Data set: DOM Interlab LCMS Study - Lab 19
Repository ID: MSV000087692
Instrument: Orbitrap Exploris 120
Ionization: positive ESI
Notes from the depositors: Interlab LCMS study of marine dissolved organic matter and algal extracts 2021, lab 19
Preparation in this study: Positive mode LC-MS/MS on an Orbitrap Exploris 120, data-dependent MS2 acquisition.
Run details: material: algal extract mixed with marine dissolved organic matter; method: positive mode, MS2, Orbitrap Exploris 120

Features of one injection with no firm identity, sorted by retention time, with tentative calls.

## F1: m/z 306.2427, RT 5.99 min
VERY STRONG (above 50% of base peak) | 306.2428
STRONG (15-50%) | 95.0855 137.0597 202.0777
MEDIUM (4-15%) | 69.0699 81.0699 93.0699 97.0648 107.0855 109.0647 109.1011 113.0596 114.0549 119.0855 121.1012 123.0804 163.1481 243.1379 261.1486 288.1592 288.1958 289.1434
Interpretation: Ion formula probably C19H32NO2+. Estimated probability 0.87.
Candidates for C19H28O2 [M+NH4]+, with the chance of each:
- Testosterone, CC12CCC(=O)C=C1CCC1C2CCC2(C)C(O)CCC12 0.14
- other 0.86
Annotated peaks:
- 69.0699 C5H9+
- 81.0699 C6H9+
- 93.0699 C7H9+
- 95.0855 C7H11+
- 97.0648 C6H9O+
- 107.0855 C8H11+
- 109.0647 C7H9O+
- 109.1011 C8H13+
- 113.0596 C6H9O2+
- 114.0549 C5H8NO2+
- 119.0855 C9H11+
- 137.0597 C8H9O2+
- 163.1481 C12H19+
- 306.2428 precursor

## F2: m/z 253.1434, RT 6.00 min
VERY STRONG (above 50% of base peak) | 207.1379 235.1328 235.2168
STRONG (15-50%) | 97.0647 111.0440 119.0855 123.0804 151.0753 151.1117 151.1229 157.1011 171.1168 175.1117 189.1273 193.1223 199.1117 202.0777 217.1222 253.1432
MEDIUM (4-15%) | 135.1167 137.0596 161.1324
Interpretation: C14H21O4+; most likely C14H20O4 as [M+H]+. No structure assigned. Estimated probability 0.92.
Annotated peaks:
- 97.0647 C6H9O+
- 111.0440 C6H7O2+
- 119.0855 C9H11+
- 135.1167 C10H15+
- 137.0596 C8H9O2+
- 151.0753 C9H11O2+
- 151.1117 C10H15O+
- 157.1011 C12H13+
- 161.1324 C12H17+
- 171.1168 C13H15+
- 175.1117 C12H15O+
- 189.1273 C13H17O+
- 193.1223 C12H17O2+
- 199.1117 C14H15O+
- 207.1379 C13H19O2+
- 217.1222 C14H17O2+
- 235.1328 C14H19O3+
- 253.1432 precursor

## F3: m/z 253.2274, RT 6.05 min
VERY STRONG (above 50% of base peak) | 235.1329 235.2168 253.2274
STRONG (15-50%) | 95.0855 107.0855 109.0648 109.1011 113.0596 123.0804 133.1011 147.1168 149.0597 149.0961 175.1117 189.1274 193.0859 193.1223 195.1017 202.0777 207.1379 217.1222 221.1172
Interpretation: Ion formula probably C15H29N2O+. This spectrum alone may not be enough to confirm it.

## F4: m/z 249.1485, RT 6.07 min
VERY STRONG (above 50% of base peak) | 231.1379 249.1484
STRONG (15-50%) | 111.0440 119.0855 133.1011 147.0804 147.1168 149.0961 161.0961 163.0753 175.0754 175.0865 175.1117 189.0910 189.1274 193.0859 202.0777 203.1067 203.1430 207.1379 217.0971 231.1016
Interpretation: C15H21O3+; most likely C15H20O3 as [M+H]+. No structure assigned. Estimated probability 0.72.
Annotated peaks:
- 111.0440 C6H7O2+
- 119.0855 C9H11+
- 133.1011 C10H13+
- 147.0804 C10H11O+
- 147.1168 C11H15+
- 149.0961 C10H13O+
- 161.0961 C11H13O+
- 163.0753 C10H11O2+
- 175.0754 C11H11O2+
- 175.1117 C12H15O+
- 189.0910 C12H13O2+
- 189.1274 C13H17O+
- 193.0859 C11H13O3+
- 203.1067 C13H15O2+
- 203.1430 C14H19O+
- 207.1379 C13H19O2+
- 231.1379 C15H19O2+
- 249.1484 precursor

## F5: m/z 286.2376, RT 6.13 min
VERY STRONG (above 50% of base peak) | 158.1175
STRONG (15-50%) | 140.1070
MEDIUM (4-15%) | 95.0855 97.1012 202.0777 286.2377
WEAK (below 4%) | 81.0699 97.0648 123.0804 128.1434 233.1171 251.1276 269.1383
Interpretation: C16H32NO3+; most likely C16H31NO3 as [M+H]+. No structure assigned. Estimated probability 0.76.
Annotated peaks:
- 95.0855 C7H11+
- 97.1012 C7H13+
- 140.1070 C8H14NO+
- 158.1175 C8H16NO2+
- 286.2377 precursor

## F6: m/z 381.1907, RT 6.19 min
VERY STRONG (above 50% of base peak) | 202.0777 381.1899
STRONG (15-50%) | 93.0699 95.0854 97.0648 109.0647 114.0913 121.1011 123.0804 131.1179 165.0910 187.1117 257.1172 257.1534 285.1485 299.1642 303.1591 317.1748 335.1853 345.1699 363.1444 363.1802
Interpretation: C20H29O7+; most likely C20H28O7 as [M+H]+. No structure assigned. Estimated probability 0.85.
Candidates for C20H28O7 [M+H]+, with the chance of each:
- CC1COC2CC34C5CC(C(C)(C)C)C36C(O)COC6OC4(C(=O)O5)C12O 0.07
- CC(C)C1=CC(=O)C2(C)CC3(O)OC4(C(=O)C13C)C(O)C(C)(O)CCC24O (in silico) 0.04
- other 0.89
Annotated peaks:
- 93.0699 C7H9+
- 95.0854 C7H11+
- 97.0648 C6H9O+
- 109.0647 C7H9O+
- 165.0910 C10H13O2+
- 187.1117 C13H15O+
- 257.1534 C17H21O2+
- 285.1485 C18H21O3+
- 299.1642 C19H23O3+
- 303.1591 C18H23O4+
- 317.1748 C19H25O4+
- 335.1853 C19H27O5+
- 345.1699 C20H25O5+
- 363.1802 C20H27O6+
- 381.1899 precursor

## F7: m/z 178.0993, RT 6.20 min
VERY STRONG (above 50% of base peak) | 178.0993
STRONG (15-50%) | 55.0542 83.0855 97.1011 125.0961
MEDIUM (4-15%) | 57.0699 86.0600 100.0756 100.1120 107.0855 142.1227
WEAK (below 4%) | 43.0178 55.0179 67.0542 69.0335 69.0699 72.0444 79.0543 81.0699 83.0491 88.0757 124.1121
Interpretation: Tentatively 8-chlorooctanamide, NC(=O)CCCCCCCCl (C8H16ClNO, [M+H]+). Estimated probability 0.62.
Candidates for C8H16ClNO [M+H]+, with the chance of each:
- 8-chlorooctanamide, NC(=O)CCCCCCCCl 0.62
- other 0.38
Annotated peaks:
- 55.0179 C3H3O+
- 55.0542 C4H7+
- 57.0699 C4H9+
- 69.0335 C4H5O+
- 69.0699 C5H9+
- 72.0444 C3H6NO+
- 81.0699 C6H9+
- 83.0855 C6H11+
- 86.0600 C4H8NO+
- 97.1011 C7H13+
- 100.0756 C5H10NO+
- 100.1120 C6H14N+
- 142.1227 C8H16NO+
- 178.0993 precursor

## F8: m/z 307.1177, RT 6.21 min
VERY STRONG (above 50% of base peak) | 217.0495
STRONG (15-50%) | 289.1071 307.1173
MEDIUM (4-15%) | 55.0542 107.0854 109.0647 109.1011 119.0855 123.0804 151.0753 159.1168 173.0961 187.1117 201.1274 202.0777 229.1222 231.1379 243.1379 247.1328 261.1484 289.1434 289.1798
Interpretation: Ion formula probably C16H19O6+. This spectrum alone may not be enough to confirm it. Estimated probability 0.74.
Annotated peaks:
- 55.0542 C4H7+
- 107.0854 C8H11+
- 109.0647 C7H9O+
- 109.1011 C8H13+
- 119.0855 C9H11+
- 151.0753 C9H11O2+
- 159.1168 C12H15+
- 173.0961 C12H13O+
- 187.1117 C13H15O+
- 201.1274 C14H17O+
- 217.0495 C12H9O4+
- 229.1222 C15H17O2+
- 289.1071 C16H17O5+
- 307.1173 precursor

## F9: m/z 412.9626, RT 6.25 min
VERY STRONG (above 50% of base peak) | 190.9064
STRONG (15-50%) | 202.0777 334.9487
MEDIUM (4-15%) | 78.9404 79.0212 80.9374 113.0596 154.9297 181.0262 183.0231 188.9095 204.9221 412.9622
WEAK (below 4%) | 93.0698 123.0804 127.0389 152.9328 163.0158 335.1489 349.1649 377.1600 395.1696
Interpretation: Reads as inorganic or metal-containing ion. Estimated probability 0.80.

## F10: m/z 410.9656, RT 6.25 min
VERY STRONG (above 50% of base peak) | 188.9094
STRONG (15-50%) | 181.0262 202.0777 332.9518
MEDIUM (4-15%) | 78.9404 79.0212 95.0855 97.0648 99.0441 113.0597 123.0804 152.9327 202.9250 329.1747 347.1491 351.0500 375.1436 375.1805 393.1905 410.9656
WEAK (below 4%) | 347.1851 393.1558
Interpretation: Reads as inorganic or metal-containing ion. Estimated probability 0.80.

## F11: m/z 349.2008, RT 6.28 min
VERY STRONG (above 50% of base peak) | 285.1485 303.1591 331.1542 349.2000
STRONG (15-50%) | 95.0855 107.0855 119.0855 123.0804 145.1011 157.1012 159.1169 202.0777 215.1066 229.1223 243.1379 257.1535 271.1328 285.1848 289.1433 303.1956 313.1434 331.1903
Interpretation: C20H29O5+; most likely C20H28O5 as [M+H]+. No structure assigned. Estimated probability 0.87.
Annotated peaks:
- 95.0855 C7H11+
- 107.0855 C8H11+
- 119.0855 C9H11+
- 145.1011 C11H13+
- 157.1012 C12H13+
- 159.1169 C12H15+
- 215.1066 C14H15O2+
- 229.1223 C15H17O2+
- 243.1379 C16H19O2+
- 257.1535 C17H21O2+
- 271.1328 C17H19O3+
- 285.1485 C18H21O3+
- 285.1848 C19H25O2+
- 289.1433 C17H21O4+
- 303.1591 C18H23O4+
- 303.1956 C19H27O3+
- 331.1903 C20H27O4+
- 349.2000 precursor

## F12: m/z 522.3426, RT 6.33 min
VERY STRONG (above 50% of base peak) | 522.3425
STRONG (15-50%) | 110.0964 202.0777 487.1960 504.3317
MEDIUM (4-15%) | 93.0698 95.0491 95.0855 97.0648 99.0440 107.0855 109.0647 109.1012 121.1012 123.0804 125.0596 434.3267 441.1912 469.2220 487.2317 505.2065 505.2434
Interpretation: Ion formula probably C29H48NO7+. This spectrum alone may not be enough to confirm it. Estimated probability 0.80.
Annotated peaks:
- 93.0698 C7H9+
- 95.0491 C6H7O+
- 95.0855 C7H11+
- 97.0648 C6H9O+
- 99.0440 C5H7O2+
- 107.0855 C8H11+
- 109.0647 C7H9O+
- 109.1012 C8H13+
- 110.0964 C7H12N+
- 125.0596 C7H9O2+
- 434.3267 C26H44NO4+
- 504.3317 C29H46NO6+
- 522.3425 precursor

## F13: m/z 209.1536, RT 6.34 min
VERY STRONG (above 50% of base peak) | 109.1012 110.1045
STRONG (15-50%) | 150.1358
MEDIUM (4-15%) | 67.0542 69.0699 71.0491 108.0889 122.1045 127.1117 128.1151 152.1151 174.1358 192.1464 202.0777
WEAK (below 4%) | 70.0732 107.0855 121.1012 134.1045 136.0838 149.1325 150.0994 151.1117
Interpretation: Ion formula probably C13H21O2+. Some main peaks are unassigned, so the spectrum may be mixed.

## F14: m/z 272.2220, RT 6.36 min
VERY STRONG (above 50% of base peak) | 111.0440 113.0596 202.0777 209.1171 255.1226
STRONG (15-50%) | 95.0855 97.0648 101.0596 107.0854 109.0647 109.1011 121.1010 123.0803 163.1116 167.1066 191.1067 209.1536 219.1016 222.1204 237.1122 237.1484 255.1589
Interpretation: Ion formula probably C15H30NO3+.

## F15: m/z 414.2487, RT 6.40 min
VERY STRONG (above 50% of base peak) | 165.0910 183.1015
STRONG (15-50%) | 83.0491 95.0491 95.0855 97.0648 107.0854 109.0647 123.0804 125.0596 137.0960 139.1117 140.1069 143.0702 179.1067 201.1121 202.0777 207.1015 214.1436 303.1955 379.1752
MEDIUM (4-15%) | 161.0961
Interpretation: C21H36NO7+; most likely C21H35NO7 as [M+H]+. No structure assigned. Estimated probability 0.89.
Annotated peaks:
- 83.0491 C5H7O+
- 95.0491 C6H7O+
- 95.0855 C7H11+
- 97.0648 C6H9O+
- 107.0854 C8H11+
- 109.0647 C7H9O+
- 125.0596 C7H9O2+
- 139.1117 C9H15O+
- 140.1069 C8H14NO+
- 143.0702 C7H11O3+
- 161.0961 C11H13O+
- 165.0910 C10H13O2+
- 179.1067 C11H15O2+
- 183.1015 C10H15O3+
- 201.1121 C10H17O4+
- 207.1015 C12H15O3+
- 214.1436 C11H20NO3+
- 303.1955 C19H27O3+
